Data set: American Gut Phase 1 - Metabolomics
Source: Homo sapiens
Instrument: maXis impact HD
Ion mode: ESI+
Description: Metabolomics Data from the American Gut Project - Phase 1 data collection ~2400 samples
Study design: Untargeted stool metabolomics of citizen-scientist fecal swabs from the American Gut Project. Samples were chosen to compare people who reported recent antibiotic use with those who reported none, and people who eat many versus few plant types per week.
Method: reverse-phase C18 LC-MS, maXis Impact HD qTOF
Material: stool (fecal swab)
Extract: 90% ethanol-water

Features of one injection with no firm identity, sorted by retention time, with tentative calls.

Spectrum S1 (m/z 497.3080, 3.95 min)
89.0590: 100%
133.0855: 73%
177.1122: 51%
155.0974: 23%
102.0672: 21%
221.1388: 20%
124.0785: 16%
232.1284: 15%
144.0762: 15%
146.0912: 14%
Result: Tentative composition C27H45O8+. A better scan would help confirm this. Estimated probability 0.71.

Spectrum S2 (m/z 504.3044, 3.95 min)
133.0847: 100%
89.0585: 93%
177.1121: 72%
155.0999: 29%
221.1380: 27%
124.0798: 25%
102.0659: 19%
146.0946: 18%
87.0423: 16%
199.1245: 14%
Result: Tentative composition C21H46NO12+. A better scan would help confirm this. Estimated probability 0.69.
Assigned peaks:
- 89.0585 C4H9O2+
- 133.0847 C6H13O3+
- 221.1380 C10H21O5+

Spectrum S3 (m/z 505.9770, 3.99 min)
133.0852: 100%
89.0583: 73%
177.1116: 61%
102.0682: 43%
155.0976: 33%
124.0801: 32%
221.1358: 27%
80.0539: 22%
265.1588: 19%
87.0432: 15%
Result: Small ions: 89.0583 C4H9O2+, 87.0432 C4H7O2+. Formula: undetermined. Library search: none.

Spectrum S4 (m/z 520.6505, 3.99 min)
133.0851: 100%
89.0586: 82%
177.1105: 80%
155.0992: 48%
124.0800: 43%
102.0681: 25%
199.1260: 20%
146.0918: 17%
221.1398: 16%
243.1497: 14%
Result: Small ions: 89.0586 C4H9O2+. Formula: undetermined. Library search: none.

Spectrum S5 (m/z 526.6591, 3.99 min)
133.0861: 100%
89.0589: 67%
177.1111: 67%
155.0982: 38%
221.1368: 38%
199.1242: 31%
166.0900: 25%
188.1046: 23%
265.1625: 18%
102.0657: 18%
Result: Small ions: 133.0861 C6H13O3+, 89.0589 C4H9O2+. Formula: undetermined. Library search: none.

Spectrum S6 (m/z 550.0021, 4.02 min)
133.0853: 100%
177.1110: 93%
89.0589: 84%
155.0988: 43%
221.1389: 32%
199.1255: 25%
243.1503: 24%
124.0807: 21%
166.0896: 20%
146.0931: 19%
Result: Small ions: 89.0589 C4H9O2+. Formula: undetermined. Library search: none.

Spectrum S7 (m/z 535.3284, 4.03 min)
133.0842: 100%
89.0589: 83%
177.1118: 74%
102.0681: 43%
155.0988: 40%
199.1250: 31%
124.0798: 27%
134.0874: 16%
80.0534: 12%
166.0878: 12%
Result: Small ions: 89.0589 C4H9O2+. Formula: undetermined. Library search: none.

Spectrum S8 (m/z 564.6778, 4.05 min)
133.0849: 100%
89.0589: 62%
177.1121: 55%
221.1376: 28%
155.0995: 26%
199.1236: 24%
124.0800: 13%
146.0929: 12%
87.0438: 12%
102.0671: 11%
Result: Small ions: 89.0589 C4H9O2+, 87.0438 C4H7O2+. Formula: undetermined. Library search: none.

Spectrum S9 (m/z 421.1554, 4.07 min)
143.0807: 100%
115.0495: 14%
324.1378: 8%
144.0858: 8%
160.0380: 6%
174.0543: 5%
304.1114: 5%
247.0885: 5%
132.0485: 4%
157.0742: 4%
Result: Tentative composition C22H22ClN6O+. A better scan would help confirm this.

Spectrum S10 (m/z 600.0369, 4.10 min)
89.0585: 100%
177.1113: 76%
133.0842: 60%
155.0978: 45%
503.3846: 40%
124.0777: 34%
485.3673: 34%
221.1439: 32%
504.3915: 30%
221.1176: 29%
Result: Small ions: 89.0585 C4H9O2+. Formula: undetermined. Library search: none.

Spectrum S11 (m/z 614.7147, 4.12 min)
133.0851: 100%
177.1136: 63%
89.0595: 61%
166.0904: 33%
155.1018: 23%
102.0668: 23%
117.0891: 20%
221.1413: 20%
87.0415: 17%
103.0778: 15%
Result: Small ions: 89.0595 C4H9O2+. Formula: undetermined. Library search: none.

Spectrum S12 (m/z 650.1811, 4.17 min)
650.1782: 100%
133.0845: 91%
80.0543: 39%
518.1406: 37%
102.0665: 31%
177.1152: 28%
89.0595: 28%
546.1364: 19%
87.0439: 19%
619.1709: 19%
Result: Small ions: 89.0595 C4H9O2+, 87.0439 C4H7O2+. Formula: undetermined. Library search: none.

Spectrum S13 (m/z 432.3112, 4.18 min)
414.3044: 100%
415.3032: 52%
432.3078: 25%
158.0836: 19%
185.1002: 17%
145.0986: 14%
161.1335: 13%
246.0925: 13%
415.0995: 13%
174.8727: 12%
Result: Ion formula C26H42NO4+; adduct and structure open.

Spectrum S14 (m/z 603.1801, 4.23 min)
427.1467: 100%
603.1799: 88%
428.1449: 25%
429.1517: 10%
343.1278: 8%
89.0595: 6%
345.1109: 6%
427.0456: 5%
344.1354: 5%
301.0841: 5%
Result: Tentative composition C26H32N2NaO13+. Estimated probability 0.52.
Assigned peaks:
- 89.0595 C4H9O2+
- 301.0841 C20H13O3+
- 345.1109 C10H21N2O11+
- 427.0456 C15H16NaO13+ (loss of C11H16N2)
- 603.1799 C26H32N2NaO13+ (precursor)

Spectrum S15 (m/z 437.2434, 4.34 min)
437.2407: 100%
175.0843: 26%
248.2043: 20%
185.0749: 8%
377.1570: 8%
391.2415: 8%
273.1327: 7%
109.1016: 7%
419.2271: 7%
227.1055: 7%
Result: Small ions: 109.1016 C8H13+. Formula: undetermined. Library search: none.

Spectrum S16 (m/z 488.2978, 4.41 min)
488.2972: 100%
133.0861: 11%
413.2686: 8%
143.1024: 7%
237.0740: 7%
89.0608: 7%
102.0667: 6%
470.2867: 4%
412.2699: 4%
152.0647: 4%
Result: C26H43NNaO6+; most likely C26H43NO6 as [M+Na]+. No structure assigned.

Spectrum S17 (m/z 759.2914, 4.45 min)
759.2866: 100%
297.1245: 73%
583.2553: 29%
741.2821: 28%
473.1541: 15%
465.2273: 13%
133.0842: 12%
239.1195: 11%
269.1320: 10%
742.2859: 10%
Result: C39H43N4O12+; most likely C39H42N4O12 as [M+H]+. No structure assigned. A better scan would help confirm this. Estimated probability 0.82.

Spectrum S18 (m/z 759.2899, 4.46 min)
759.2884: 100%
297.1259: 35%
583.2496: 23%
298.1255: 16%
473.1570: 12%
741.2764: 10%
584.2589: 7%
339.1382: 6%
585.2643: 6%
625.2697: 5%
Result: C39H43N4O12+; most likely C39H42N4O12 as [M+H]+. No structure assigned. Class: Tetrapyrroles and derivatives. A better scan would help confirm this. Estimated probability 0.80.
Assigned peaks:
- 741.2764 C39H41N4O11+ (loss of H2O)
- 759.2884 C39H43N4O12+ (precursor)

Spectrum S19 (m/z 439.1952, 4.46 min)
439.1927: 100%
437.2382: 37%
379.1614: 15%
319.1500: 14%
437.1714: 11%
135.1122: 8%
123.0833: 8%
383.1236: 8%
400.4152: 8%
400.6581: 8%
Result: Tentative composition C20H32NaO9+. A better scan would help confirm this.

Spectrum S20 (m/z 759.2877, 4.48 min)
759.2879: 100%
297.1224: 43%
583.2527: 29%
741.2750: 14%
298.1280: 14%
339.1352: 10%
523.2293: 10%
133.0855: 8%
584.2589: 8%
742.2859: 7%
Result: C39H43N4O12+; most likely C39H42N4O12 as [M+H]+. No structure assigned. A better scan would help confirm this. Estimated probability 0.81.
Assigned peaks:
- 133.0855 C6H13O3+
- 297.1224 C17H17N2O3+
- 339.1352 C24H19O2+
- 583.2527 C33H35N4O6+ (loss of C6H8O6)
- 741.2750 C39H41N4O11+ (loss of H2O)
- 759.2879 C39H43N4O12+ (precursor)

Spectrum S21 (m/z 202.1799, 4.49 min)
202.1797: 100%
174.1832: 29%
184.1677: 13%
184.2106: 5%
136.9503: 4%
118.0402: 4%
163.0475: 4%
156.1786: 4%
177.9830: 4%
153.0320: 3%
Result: C11H24NO2+; most likely C11H23NO2 as [M+H]+. No structure assigned.

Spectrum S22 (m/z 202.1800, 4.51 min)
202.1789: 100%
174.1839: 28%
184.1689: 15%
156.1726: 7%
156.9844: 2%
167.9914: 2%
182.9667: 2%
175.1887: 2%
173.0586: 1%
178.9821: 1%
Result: C11H24NO2+; most likely C11H23NO2 as [M+H]+. No structure assigned. A better scan would help confirm this. Estimated probability 0.80.
Assigned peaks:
- 174.1839 C10H24NO+ (loss of CO)
- 184.1689 C11H22NO+ (loss of H2O)
- 202.1789 C11H24NO2+ (precursor)

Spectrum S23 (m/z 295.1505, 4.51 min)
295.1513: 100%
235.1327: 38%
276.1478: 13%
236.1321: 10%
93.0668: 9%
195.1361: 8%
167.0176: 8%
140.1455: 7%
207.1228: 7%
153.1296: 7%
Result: Tentative composition C14H24NaO5+. A better scan would help confirm this.

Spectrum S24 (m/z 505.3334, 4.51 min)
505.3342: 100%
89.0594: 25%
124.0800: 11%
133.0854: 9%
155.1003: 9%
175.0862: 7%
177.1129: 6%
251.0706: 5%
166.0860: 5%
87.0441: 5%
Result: Small ions: 133.0854 C6H13O3+, 89.0594 C4H9O2+, 87.0441 C4H7O2+. Formula: undetermined. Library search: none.

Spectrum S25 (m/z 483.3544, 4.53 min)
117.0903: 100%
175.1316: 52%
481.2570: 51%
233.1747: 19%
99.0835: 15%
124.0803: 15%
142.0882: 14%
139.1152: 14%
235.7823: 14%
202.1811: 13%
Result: Tentatively PPG (8), CC(O)COC(C)COC(C)COC(C)COC(C)COC(C)COC(C)COC(C)CO (C24H50O9, [M+H]+). Much of the strong signal is not assigned to this ion.

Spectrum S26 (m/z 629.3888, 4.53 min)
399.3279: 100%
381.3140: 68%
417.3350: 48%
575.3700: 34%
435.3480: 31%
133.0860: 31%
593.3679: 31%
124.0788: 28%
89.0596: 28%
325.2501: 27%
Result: Small ions: 133.0860 C6H13O3+, 89.0596 C4H9O2+. Formula: undetermined. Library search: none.

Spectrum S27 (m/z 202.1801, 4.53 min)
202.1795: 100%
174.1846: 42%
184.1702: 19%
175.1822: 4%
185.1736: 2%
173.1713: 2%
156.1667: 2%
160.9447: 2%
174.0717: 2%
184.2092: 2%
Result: C11H24NO2+; most likely C11H23NO2 as [M+H]+. No structure assigned. A better scan would help confirm this. Estimated probability 0.82.
Assigned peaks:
- 174.1846 C10H24NO+ (loss of CO)
- 202.1795 C11H24NO2+ (precursor)

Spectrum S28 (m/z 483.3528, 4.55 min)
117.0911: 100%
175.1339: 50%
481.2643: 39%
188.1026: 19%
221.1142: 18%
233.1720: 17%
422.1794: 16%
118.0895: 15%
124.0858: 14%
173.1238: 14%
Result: [M+H]+ of C24H50O9, probably PPG (8), CC(O)COC(C)COC(C)COC(C)COC(C)COC(C)COC(C)COC(C)CO.

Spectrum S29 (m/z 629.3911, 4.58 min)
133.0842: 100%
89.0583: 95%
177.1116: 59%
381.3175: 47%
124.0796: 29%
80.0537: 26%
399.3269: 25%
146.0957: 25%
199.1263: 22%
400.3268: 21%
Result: Tentative composition C33H57O11+. A better scan would help confirm this.

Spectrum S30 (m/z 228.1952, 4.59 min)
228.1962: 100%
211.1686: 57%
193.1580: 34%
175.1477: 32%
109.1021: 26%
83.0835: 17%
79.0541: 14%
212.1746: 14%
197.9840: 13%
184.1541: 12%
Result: Ion formula C13H26NO2+; adduct and structure open.

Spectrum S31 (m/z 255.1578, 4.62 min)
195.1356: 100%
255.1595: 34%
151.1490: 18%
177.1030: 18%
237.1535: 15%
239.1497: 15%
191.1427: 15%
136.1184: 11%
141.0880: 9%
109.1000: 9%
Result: Tentative composition C14H23O4+. A better scan would help confirm this. Much of the strong signal is not assigned to this ion.

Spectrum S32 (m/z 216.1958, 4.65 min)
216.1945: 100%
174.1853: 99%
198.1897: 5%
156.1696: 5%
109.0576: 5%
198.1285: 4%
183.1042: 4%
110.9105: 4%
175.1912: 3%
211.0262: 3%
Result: Ion formula C12H26NO2+; adduct and structure open. A better scan would help confirm this. Estimated probability 0.94.
Assigned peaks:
- 174.1853 C10H24NO+ (loss of C2H2O)
- 216.1945 C12H26NO2+ (precursor)
Chance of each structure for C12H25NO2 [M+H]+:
- 4-(hexylamino)butyl acetate, CCCCCCNCCCCOC(C)=O, p=0.16
- 8-(dimethylamino)octyl acetate, CC(=O)OCCCCCCCCN(C)C, p=0.13
- not listed, p=0.71

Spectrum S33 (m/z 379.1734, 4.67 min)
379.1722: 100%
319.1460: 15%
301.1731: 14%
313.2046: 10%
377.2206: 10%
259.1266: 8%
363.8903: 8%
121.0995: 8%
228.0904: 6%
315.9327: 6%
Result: Ion formula C18H28NaO7+; adduct and structure open. A better scan would help confirm this.

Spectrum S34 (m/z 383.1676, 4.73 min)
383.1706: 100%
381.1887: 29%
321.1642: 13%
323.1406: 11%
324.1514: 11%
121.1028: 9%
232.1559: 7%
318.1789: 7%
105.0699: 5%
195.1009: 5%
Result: Small ions: 105.0699 C8H9+. Formula: undetermined. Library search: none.
